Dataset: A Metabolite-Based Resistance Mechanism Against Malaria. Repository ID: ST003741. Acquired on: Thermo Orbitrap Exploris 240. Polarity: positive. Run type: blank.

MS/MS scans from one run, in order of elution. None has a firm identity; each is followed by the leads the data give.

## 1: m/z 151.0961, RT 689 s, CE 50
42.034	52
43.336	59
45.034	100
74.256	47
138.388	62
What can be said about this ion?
Tentatively Triethylene glycol, OCCOCCOCCO or a related isomer (C6H14O4, [M+H]+). Some main peaks are unassigned, so the spectrum may be mixed.

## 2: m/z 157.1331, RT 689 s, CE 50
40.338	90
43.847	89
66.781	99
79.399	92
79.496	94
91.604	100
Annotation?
Ion formula C8H17N2O+; adduct and structure open. A better scan would help confirm this. Some main peaks are unassigned, so the spectrum may be mixed.

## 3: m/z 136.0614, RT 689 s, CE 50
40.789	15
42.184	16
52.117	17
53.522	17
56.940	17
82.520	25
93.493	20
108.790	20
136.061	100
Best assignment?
Ion formula C5H6N5+; adduct and structure open. A better scan would help confirm this. Some main peaks are unassigned, so the spectrum may be mixed.

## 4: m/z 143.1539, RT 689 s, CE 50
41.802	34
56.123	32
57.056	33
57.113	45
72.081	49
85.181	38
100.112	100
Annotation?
C8H19N2+; most likely C8H18N2 as [M+H]+. No structure assigned. Confidence 0.89. The spectrum may be mixed.
Fragment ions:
100.112: C6H14N+
72.081: C4H10N+

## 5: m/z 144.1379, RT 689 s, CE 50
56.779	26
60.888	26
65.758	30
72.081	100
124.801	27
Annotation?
Ion formula C8H18NO+; adduct and structure open. A better scan would help confirm this. Some main peaks are unassigned, so the spectrum may be mixed. The spectrum may be mixed.

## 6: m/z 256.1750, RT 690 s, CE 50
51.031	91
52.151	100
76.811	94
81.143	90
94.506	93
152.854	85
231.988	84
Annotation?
Ion formula C10H26NO6+; adduct and structure open. This ion alone may not settle the call. Some main peaks are unassigned, so the spectrum may be mixed.

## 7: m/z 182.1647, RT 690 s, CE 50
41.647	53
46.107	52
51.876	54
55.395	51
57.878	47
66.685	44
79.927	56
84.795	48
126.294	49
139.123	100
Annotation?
Tentative composition C10H20N3+. Some main peaks are unassigned, so the spectrum may be mixed.

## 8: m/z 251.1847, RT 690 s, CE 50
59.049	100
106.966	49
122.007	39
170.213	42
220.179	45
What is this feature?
Ion formula C12H27O5+; adduct and structure open. A better scan would help confirm this. Some main peaks are unassigned, so the spectrum may be mixed.
